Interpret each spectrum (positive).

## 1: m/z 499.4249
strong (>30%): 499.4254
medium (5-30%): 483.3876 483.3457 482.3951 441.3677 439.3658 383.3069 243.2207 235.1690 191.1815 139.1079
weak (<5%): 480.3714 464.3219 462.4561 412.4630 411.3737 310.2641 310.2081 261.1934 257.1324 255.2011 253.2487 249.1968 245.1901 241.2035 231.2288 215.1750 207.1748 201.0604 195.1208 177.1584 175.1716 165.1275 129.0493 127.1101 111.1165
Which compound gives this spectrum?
Ion formula C32H55N2O2+; adduct and structure open. Another ion of the same compound would help confirm this. Retention time: 15.1 min.

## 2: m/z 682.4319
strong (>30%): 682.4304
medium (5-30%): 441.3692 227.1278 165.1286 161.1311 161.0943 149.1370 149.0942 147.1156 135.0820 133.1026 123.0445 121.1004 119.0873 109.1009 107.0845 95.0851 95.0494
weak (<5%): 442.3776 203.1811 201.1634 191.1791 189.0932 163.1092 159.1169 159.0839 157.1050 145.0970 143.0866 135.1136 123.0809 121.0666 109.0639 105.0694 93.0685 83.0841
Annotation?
Fragments with one fitting formula: 159.1169 C12H15+, 147.1156 C11H15+, 123.0809 C8H11O+, 123.0445 C7H7O2+, 109.1009 C8H13+, 107.0845 C8H11+, 105.0694 C8H9+, 95.0851 C7H11+, 95.0494 C6H7O+. No confident formula. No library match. Retention time: 15.1 min.

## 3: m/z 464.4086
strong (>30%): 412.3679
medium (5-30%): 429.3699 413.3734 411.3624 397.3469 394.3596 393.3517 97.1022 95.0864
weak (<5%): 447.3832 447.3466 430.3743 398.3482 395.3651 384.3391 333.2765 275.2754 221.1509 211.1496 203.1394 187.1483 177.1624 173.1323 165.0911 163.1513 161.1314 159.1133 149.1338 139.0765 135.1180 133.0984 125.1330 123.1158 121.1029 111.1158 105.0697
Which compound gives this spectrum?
C29H54NO3+; most likely C29H50O3 as [M+NH4]+. No structure assigned. Likely class: Steroids and steroid derivatives. Retention time: 15.1 min.
Fragment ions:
  393.3517 C29H45+ (loss of H9NO3)
  394.3596 C29H46+•
  397.3469 C28H45O+ (loss of CH9NO2)
  411.3624 C29H47O+ (loss of 2 H2O + NH3)
  412.3679 C29H48O+•
  429.3699 C29H49O2+ (loss of H2O + NH3)

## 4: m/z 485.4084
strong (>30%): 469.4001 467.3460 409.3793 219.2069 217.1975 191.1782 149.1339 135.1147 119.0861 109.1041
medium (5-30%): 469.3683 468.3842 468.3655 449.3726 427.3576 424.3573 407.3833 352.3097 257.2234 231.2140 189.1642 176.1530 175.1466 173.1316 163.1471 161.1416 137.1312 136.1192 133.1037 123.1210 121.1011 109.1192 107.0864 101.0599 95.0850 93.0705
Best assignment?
Fragments with one fitting formula: 173.1316 C13H17+, 163.1471 C12H19+, 137.1312 C10H17+, 119.0861 C9H11+, 101.0599 C5H9O2+, 95.0850 C7H11+, 93.0705 C7H9+. No confident formula. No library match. Retention time: 15.1 min.

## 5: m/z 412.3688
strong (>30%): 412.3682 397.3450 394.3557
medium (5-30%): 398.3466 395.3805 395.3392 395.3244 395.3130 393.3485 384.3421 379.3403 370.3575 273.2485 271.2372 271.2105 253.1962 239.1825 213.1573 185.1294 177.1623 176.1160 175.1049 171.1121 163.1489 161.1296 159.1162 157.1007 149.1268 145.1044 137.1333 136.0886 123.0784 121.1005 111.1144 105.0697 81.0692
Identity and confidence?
Fragments with one fitting formula: 159.1162 C12H15+, 157.1007 C12H13+, 105.0697 C8H9+, 81.0692 C6H9+. No confident formula. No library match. Retention time: 15.1 min.

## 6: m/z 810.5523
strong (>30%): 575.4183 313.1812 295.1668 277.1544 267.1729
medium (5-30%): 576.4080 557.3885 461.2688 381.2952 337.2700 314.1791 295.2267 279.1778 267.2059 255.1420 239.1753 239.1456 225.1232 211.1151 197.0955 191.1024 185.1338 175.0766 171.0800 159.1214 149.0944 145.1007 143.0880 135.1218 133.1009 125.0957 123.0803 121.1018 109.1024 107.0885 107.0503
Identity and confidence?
Fragments with one fitting formula: 145.1007 C11H13+, 123.0803 C8H11O+. No confident formula. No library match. Retention time: 15.2 min.

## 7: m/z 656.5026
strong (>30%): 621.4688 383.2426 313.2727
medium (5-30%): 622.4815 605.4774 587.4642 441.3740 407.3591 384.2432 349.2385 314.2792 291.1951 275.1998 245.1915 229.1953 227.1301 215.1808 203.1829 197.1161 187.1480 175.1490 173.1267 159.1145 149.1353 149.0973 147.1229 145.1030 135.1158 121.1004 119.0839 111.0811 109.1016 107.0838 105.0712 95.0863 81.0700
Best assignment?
Fragments with one fitting formula: 147.1229 C5H15N4O+, 135.1158 C10H15+, 111.0811 C7H11O+, 109.1016 C8H13+, 81.0700 C6H9+. No confident formula. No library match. Retention time: 15.2 min.

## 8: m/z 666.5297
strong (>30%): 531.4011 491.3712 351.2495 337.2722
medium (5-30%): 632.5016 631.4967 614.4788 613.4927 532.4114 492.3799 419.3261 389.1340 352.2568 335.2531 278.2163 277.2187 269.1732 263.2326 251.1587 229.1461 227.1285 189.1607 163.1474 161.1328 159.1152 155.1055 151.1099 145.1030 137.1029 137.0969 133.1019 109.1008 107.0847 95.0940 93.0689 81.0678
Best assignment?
Tentative composition C39H72NO7+. Retention time: 15.2 min.
Fragment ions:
  93.0689 C7H9+
  107.0847 C8H11+
  109.1008 C8H13+
  155.1055 C9H15O2+
  161.1328 C12H17+
  163.1474 C12H19+
  269.1732 C15H25O4+
  337.2722 C21H37O3+
  351.2495 C21H35O4+
  491.3712 C30H51O5+
  532.4114 C33H56O5+•
  614.4788 C38H64NO5+ (loss of CH8O2)

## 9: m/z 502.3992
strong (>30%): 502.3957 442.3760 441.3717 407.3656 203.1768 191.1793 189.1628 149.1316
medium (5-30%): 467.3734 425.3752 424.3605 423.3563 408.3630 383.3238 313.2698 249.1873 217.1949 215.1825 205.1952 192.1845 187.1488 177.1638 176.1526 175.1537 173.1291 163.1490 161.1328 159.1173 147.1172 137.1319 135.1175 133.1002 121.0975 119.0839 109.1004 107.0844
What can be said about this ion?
Losses from the precursor: C2H4O2 to 442.3760. Fragments with one fitting formula: 161.1328 C12H17+, 159.1173 C12H15+, 149.1316 C11H17+, 147.1172 C11H15+, 137.1319 C10H17+, 109.1004 C8H13+, 107.0844 C8H11+. No confident formula. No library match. Retention time: 15.3 min.

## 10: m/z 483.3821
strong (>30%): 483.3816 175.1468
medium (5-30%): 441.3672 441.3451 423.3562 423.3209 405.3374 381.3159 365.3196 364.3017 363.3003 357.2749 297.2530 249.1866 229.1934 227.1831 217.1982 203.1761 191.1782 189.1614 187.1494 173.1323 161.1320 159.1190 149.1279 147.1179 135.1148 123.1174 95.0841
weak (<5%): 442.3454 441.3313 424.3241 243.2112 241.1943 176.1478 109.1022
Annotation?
Ion formula C32H51O3+; adduct and structure open. Retention time: 15.3 min.

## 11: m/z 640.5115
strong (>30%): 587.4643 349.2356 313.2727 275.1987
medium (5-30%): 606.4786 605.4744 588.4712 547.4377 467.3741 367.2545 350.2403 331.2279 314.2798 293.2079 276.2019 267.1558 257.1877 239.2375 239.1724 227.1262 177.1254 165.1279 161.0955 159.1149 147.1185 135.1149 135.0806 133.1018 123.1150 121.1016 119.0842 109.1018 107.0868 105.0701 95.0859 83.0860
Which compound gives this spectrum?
Tentative composition C37H70NO7+. Retention time: 15.3 min.
Fragment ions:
  83.0860 C6H11+
  95.0859 C7H11+
  105.0701 C8H9+
  109.1018 C8H13+
  119.0842 C9H11+
  135.0806 C9H11O+
  161.0955 C11H13O+
  165.1279 C11H17O+
  227.1262 C12H19O4+
  239.2375 C16H31O+
  257.1877 C18H25O+
  275.1987 C18H27O2+
  313.2727 C19H37O3+
  349.2356 C21H33O4+
  467.3741 C28H51O5+
  587.4643 C37H63O5+ (loss of 2 H2O + NH3)
  588.4712 C37H64O5+•
  605.4744 C37H65O6+ (loss of H2O + NH3)

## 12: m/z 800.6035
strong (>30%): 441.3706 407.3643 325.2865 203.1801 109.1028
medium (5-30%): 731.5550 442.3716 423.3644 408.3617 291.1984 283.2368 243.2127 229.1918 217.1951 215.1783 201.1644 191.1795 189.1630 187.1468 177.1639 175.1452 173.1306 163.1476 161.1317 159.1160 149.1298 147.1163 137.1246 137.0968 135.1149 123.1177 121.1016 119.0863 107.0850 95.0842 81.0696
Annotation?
Tentative composition C48H82NO8+. Retention time: 15.3 min.
Fragment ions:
  81.0696 C6H9+
  95.0842 C7H11+
  107.0850 C8H11+
  147.1163 C11H15+
  159.1160 C12H15+
  161.1317 C12H17+
  163.1476 C12H19+
  177.1639 C13H21+
  187.1468 C14H19+
  189.1630 C14H21+
  191.1795 C14H23+
  201.1644 C15H21+
  215.1783 C16H23+
  217.1951 C16H25+
  291.1984 C21H25N+•
  325.2865 C24H37+
  407.3643 C30H47+
  408.3617 C29H46N+
  441.3706 C30H49O2+

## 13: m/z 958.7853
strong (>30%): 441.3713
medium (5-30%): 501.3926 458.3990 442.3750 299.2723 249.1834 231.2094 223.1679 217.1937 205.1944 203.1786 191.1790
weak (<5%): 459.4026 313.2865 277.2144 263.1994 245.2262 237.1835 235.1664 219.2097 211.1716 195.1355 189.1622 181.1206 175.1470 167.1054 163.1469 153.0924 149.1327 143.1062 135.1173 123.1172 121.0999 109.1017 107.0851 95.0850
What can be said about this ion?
Tentative composition C63H105O6+. Retention time: 15.4 min.

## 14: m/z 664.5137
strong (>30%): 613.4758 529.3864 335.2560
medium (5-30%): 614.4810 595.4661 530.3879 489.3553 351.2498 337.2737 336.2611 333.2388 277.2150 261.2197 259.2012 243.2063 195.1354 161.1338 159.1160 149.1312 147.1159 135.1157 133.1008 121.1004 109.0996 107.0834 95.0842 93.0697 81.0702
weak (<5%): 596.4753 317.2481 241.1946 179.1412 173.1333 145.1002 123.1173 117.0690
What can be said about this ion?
Tentative composition C39H70NO7+. Retention time: 15.4 min.

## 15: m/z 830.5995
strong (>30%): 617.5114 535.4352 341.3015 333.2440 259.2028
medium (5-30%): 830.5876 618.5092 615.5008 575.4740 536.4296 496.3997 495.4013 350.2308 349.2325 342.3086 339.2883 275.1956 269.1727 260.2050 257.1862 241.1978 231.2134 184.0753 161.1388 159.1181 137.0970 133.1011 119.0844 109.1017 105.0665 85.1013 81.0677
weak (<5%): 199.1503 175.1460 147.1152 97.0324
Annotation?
Fragments with one fitting formula: 161.1388 C6H17N4O+, 119.0844 C9H11+, 109.1017 C8H13+, 85.1013 C6H13+. No confident formula. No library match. Retention time: 15.4 min.

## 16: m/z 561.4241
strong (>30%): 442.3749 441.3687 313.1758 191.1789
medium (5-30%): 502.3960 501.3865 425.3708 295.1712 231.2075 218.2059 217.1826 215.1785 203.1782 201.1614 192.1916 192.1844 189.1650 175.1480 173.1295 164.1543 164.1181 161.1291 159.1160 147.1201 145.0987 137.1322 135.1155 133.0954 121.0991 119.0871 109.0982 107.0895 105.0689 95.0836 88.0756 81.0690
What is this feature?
Fragments with one fitting formula: 159.1160 C12H15+, 137.1322 C10H17+, 135.1155 C10H15+, 105.0689 C8H9+, 88.0756 C4H10NO+, 81.0690 C6H9+. No confident formula. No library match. Retention time: 15.4 min.

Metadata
Source given for the study: eudicotyledons
MS platform: Maxis II q-TOF
Preparation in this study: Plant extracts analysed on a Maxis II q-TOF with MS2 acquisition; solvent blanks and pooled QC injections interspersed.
Dataset: Various plant parts
